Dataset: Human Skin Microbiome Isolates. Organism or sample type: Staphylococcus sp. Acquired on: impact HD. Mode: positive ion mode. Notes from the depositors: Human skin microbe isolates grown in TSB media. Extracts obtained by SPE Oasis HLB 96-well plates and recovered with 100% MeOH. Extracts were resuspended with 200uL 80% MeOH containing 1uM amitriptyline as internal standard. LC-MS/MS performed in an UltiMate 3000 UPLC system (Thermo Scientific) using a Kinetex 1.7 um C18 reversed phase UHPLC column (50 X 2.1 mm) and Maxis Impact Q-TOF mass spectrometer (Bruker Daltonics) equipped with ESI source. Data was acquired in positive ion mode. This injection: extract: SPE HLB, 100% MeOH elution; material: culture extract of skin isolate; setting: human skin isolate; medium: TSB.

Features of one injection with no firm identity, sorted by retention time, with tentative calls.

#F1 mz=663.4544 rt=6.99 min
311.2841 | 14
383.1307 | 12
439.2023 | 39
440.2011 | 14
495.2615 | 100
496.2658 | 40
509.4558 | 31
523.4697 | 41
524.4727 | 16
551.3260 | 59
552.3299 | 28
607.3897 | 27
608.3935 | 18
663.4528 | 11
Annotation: [M+H]+ of C42H63O4P; best candidate, uncertain: Tris(2,4-di-tert-butylphenyl)phosphate, CC(C)(C)c1ccc(OP(=O)(Oc2ccc(C(C)(C)C)cc2C(C)(C)C)Oc2ccc(C(C)(C)C)cc2C(C)(C)C)c(C(C)(C)C)c1.

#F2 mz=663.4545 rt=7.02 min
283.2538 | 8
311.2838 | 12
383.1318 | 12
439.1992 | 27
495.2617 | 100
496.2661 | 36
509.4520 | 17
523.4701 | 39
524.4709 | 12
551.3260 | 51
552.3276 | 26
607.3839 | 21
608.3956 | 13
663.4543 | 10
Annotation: [M+H]+ of C42H63O4P; best candidate, uncertain: Tris(2,4-di-tert-butylphenyl)phosphate, CC(C)(C)c1ccc(OP(=O)(Oc2ccc(C(C)(C)C)cc2C(C)(C)C)Oc2ccc(C(C)(C)C)cc2C(C)(C)C)c(C(C)(C)C)c1.

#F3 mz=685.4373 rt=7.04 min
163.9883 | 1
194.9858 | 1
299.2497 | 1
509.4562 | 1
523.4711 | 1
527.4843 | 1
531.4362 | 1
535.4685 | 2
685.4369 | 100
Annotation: Composition C42H63NaO4P+; not identified further. Another ion of the same compound would help confirm this.

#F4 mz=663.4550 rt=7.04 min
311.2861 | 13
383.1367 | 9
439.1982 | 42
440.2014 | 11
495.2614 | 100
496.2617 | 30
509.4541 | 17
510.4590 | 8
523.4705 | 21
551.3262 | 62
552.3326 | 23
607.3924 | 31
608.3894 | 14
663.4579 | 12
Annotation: Composition C42H64O4P+; not identified further. This scan alone may not settle the call.

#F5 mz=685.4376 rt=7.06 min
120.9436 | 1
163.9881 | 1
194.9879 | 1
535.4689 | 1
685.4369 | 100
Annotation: Composition C42H63NaO4P+; not identified further. Another ion of the same compound would help confirm this.

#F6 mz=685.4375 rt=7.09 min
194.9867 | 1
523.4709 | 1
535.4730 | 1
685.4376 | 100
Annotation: Composition C42H63NaO4P+; not identified further. Another ion of the same compound would help confirm this.

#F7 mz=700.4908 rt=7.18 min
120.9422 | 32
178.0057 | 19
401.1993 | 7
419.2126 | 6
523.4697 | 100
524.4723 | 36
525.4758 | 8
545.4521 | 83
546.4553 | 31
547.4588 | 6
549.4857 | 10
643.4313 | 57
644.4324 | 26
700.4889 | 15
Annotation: C36H72NNaO8P+; most likely C36H72NO8P as [M+Na]+. No structure assigned. Class: Glycerophospholipids. Estimated probability 0.75.
Structure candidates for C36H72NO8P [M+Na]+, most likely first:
30% CCCCCCCCCCCCCCC(=O)OCC(COP(=O)(O)OCCNC)OC(=O)CCCCCCCCCCCCCC
13% CCCCCCCCCCCCCCCC(=O)OC(COC(=O)CCCCCCCCCCCCC)COP(=O)(O)OCCNC
9% CCCCCCCCCCCCCCCC(=O)OCC(COP(=O)(O)OCCNC)OC(=O)CCCCCCCCCCCCC
48% something else
Assigned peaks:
700.4889 C36H72NNaO8P+ (precursor)
643.4313 C33H65NaO8P+ (loss of C3H7N)
549.4857 C33H66NaO4+
545.4521 C33H62NaO4+
523.4697 C31H64NaO4+

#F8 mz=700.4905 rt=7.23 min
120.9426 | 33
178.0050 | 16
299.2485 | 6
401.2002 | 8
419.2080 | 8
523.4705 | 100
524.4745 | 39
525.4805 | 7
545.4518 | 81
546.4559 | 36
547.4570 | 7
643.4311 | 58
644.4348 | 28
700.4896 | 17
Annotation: C36H72NNaO8P+; most likely C36H72NO8P as [M+Na]+. No structure assigned. Class: Glycerophospholipids. Estimated probability 0.75.
Structure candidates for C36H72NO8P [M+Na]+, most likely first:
30% CCCCCCCCCCCCCCC(=O)OCC(COP(=O)(O)OCCNC)OC(=O)CCCCCCCCCCCCCC
13% CCCCCCCCCCCCCCCC(=O)OC(COC(=O)CCCCCCCCCCCCC)COP(=O)(O)OCCNC
9% CCCCCCCCCCCCCCCC(=O)OCC(COP(=O)(O)OCCNC)OC(=O)CCCCCCCCCCCCC
48% something else
Assigned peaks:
700.4896 C36H72NNaO8P+ (precursor)
643.4311 C33H65NaO8P+ (loss of C3H7N)

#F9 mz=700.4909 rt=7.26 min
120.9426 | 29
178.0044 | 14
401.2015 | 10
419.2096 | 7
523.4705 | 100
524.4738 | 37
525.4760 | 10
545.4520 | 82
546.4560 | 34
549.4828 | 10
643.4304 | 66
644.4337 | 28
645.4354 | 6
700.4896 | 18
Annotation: C36H72NNaO8P+; most likely C36H72NO8P as [M+Na]+. No structure assigned. Class: Glycerophospholipids. Estimated probability 0.75.
Structure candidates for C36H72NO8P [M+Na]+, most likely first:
30% CCCCCCCCCCCCCCC(=O)OCC(COP(=O)(O)OCCNC)OC(=O)CCCCCCCCCCCCCC
13% CCCCCCCCCCCCCCCC(=O)OC(COC(=O)CCCCCCCCCCCCC)COP(=O)(O)OCCNC
9% CCCCCCCCCCCCCCCC(=O)OCC(COP(=O)(O)OCCNC)OC(=O)CCCCCCCCCCCCC
48% something else
Assigned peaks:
700.4896 C36H72NNaO8P+ (precursor)
643.4304 C33H65NaO8P+ (loss of C3H7N)

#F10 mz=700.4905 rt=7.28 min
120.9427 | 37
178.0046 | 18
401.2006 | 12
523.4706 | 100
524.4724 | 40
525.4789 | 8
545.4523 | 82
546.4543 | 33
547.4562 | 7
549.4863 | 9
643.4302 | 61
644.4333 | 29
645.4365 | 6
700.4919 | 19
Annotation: C36H72NNaO8P+; most likely C36H72NO8P as [M+Na]+. No structure assigned. Class: Glycerophospholipids. Estimated probability 0.74.
Structure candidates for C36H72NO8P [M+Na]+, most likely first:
30% CCCCCCCCCCCCCCC(=O)OCC(COP(=O)(O)OCCNC)OC(=O)CCCCCCCCCCCCCC
13% CCCCCCCCCCCCCCCC(=O)OC(COC(=O)CCCCCCCCCCCCC)COP(=O)(O)OCCNC
9% CCCCCCCCCCCCCCCC(=O)OCC(COP(=O)(O)OCCNC)OC(=O)CCCCCCCCCCCCC
48% something else
Assigned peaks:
700.4919 C36H72NNaO8P+ (precursor)
643.4302 C33H65NaO8P+ (loss of C3H7N)
545.4523 C33H62NaO4+

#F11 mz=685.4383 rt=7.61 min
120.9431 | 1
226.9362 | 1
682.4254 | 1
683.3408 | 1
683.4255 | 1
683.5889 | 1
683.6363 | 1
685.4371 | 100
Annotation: Tentative composition C42H63NaO4P+. Another ion of the same compound would help confirm this.

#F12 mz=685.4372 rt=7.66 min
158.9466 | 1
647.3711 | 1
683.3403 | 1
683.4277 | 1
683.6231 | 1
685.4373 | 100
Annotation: Composition C42H63NaO4P+; not identified further. Another ion of the same compound would help confirm this.

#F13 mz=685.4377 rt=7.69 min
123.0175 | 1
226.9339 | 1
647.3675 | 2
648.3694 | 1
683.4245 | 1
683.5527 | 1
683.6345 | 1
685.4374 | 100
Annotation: Composition C42H63NaO4P+; not identified further. Another ion of the same compound would help confirm this.

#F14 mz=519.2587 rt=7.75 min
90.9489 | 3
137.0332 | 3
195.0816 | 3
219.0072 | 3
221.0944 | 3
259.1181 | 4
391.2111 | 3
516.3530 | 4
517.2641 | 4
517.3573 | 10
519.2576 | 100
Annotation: Tentative composition C27H34F3N4O3+.

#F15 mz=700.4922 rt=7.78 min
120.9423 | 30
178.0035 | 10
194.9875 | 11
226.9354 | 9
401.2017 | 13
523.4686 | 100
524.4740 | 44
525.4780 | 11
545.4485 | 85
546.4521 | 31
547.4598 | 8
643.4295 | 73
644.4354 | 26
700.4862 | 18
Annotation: C36H72NNaO8P+; most likely C36H72NO8P as [M+Na]+. No structure assigned. Class: Glycerophospholipids. Estimated probability 0.74.
Structure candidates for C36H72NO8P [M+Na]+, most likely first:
30% CCCCCCCCCCCCCCC(=O)OCC(COP(=O)(O)OCCNC)OC(=O)CCCCCCCCCCCCCC
13% CCCCCCCCCCCCCCCC(=O)OC(COC(=O)CCCCCCCCCCCCC)COP(=O)(O)OCCNC
9% CCCCCCCCCCCCCCCC(=O)OCC(COP(=O)(O)OCCNC)OC(=O)CCCCCCCCCCCCC
48% something else
Assigned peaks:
700.4862 C36H72NNaO8P+ (precursor)
643.4295 C33H65NaO8P+ (loss of C3H7N)
523.4686 C31H64NaO4+
